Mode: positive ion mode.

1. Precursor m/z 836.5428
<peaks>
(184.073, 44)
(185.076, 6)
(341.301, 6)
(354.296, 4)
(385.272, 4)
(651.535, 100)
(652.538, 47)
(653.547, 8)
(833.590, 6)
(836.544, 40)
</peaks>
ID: Composition C46H79NO10P+; not identified further. It comes off at 642 s.

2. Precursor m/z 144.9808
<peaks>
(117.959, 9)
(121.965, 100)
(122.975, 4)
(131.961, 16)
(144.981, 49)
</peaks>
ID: Reads as inorganic or metal-containing ion. (p = 0.80). It comes off at 675 s.

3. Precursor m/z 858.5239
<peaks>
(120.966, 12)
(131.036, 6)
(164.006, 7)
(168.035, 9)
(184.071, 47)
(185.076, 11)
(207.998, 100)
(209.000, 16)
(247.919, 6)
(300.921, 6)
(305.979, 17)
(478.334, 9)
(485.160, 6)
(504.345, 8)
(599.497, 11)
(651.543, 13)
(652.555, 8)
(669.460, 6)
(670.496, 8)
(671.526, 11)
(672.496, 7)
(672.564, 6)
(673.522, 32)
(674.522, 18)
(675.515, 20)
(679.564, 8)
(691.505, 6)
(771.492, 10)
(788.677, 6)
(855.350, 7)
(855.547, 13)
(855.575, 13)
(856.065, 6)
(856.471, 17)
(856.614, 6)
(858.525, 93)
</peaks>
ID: Best ion formula, uncertain: C46H78NNaO10P+. (p = 0.56). It comes off at 671 s.
Peaks:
858.525 C46H78NNaO10P+ precursor
672.564 C44H75NNaO2+ (loss of C2H3O8P)
247.919 C3NNaO9P+
207.998 C3H8NNaO6P+
184.071 C9H12O4+•

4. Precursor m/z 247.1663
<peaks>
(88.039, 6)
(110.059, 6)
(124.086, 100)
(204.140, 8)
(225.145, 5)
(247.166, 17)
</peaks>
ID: Composition C12H19N6+; not identified further. This scan alone may not settle the call. (p = 0.93). It comes off at 648 s.
Peaks:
247.166 C12H19N6+ precursor
124.086 C6H10N3+ (loss of C6H9N3)

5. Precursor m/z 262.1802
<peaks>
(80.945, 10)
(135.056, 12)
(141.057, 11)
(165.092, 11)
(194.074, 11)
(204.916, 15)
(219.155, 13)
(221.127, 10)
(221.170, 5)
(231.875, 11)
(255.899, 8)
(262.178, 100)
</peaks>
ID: Likely formula C16H23NO2 ([M+H]+, ion C16H24NO2+). It comes off at 663 s.

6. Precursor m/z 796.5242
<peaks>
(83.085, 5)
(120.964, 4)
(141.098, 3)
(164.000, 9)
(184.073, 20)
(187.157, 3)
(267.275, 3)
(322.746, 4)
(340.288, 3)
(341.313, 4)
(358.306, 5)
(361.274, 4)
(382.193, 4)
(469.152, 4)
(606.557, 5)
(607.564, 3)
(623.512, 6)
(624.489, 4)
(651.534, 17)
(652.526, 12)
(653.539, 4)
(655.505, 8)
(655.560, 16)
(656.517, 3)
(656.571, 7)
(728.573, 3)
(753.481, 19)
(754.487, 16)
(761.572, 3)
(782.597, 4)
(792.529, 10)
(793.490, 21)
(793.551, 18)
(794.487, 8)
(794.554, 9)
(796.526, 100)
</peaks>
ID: Best ion formula, uncertain: C45H76NNaO7P+. This ion alone may not settle the call. It comes off at 687 s.

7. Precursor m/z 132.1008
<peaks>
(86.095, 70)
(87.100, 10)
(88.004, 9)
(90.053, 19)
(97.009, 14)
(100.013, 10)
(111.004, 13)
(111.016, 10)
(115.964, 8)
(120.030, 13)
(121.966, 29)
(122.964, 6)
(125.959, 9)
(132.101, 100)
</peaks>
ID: Likely formula C6H13NO2 ([M+H]+, ion C6H14NO2+). It comes off at 636 s.

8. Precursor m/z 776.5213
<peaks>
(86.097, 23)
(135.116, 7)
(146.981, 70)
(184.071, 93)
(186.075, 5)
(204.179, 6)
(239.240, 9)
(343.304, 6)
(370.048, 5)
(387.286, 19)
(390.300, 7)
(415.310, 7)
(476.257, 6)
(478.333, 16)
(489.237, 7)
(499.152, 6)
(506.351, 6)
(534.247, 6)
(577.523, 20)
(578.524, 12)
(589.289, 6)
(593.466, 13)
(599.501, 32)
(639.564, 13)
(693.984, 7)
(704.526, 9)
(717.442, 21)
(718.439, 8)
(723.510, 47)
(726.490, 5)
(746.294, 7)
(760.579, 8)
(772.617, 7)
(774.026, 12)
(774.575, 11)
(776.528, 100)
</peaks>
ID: Fragments with one fitting formula: 135.116 C10H15+, 86.097 C5H12N+. It comes off at 623 s.

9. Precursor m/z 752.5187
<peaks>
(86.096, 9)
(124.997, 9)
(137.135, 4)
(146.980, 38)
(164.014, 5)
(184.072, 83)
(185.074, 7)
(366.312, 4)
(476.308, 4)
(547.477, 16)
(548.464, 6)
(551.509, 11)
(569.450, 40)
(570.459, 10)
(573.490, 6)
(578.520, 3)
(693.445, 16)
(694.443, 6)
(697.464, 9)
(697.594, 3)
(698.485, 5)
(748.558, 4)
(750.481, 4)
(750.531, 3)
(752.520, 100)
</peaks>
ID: Best ion formula, uncertain: C42H75NO8P+. (p = 0.50). It comes off at 632 s.
Peaks:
752.520 C42H75NO8P+ precursor
698.485 C42H69NO5P+ (loss of 3 H2O)
697.464 C38H68NO8P+•
694.443 C38H65NO8P+ (loss of C4H10)
693.445 C39H66O8P+ (loss of C3H9N)
570.459 C33H65NO4P+ (loss of C9H10O4)
548.464 C34H62NO4+
184.072 C5H15NO4P+
86.096 C5H12N+

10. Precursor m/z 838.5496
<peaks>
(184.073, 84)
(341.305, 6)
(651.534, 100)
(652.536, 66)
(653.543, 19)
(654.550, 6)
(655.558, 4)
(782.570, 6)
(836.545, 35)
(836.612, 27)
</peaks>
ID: Tentatively the lipid PS 40:6 (C46H78NO10P, [M+H]+). The selected precursor is its M+2 isotope peak. (p = 0.62). It comes off at 623 s.

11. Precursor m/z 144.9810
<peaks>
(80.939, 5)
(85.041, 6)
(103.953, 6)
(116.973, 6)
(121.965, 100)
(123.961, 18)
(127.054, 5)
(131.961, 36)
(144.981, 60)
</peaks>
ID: Reads as inorganic or metal-containing ion. (p = 0.80). It comes off at 640 s.

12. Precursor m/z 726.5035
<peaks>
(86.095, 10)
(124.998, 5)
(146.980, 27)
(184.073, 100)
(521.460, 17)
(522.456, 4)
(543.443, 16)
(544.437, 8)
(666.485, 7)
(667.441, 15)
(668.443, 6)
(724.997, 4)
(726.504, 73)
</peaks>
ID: Tentatively the lipid PC 32:4 (C40H72NO8P, [M+H]+). This scan alone may not settle the call. (p = 0.69). It comes off at 622 s.
Peaks:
726.504 C40H73NO8P+ precursor
666.485 C38H69NO6P+ (loss of C2H4O2)
543.443 C38H57NO+•
521.460 C36H59NO+•
184.073 C5H15NO4P+
86.095 C5H12N+

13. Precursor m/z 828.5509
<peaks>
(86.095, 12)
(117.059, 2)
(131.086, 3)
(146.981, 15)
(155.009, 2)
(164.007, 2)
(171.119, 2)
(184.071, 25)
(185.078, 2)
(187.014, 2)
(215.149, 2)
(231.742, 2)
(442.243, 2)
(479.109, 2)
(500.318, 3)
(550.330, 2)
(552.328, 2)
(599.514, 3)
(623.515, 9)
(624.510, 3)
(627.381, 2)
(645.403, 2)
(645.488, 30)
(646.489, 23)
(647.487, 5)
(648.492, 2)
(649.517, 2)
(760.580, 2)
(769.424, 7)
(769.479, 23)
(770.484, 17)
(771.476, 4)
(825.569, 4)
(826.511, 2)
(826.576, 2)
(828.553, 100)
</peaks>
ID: Composition C46H80NNaO8P+; not identified further. (p = 0.98). It comes off at 676 s.
Peaks:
828.553 C46H80NNaO8P+ precursor
771.476 C42H71NNaO8P+•
770.484 C43H72NaO8P+•
645.488 C43H65O4+ (loss of C3H15NNaO4P)
185.078 C7H14NaO4+
164.007 C2H8NNaO4P+
146.981 C2H5NaO4P+
131.086 C10H11+
86.095 C5H12N+

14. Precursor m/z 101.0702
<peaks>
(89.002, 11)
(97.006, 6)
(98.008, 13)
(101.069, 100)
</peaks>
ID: Best ion formula, uncertain: C4H9N2O+. This scan alone may not settle the call. It comes off at 640 s.

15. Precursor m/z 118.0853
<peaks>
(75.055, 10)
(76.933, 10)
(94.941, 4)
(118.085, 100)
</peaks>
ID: Best ion formula, uncertain: C5H12NO2+. It comes off at 660 s.

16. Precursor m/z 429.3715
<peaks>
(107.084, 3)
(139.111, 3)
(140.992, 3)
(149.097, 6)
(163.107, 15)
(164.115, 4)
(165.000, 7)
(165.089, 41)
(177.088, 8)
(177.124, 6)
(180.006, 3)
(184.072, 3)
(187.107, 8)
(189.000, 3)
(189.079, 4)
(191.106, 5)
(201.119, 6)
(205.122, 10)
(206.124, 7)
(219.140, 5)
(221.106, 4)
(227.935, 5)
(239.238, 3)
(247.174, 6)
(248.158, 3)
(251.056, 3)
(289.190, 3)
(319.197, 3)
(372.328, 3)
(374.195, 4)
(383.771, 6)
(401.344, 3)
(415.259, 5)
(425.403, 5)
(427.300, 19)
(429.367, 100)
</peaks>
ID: Fragments with one fitting formula: 107.084 C8H11+. It comes off at 678 s.

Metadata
Organism: Mus musculus
Acquired on: Bruker impact HD (Q-TOF)
Study design: Untargeted metabolomics of maternal and fetal samples from mice at embryonic day 15.5 in a maternal immune stimulation (MIA) pregnancy model.
Sample: time: embryonic day 15.5
Data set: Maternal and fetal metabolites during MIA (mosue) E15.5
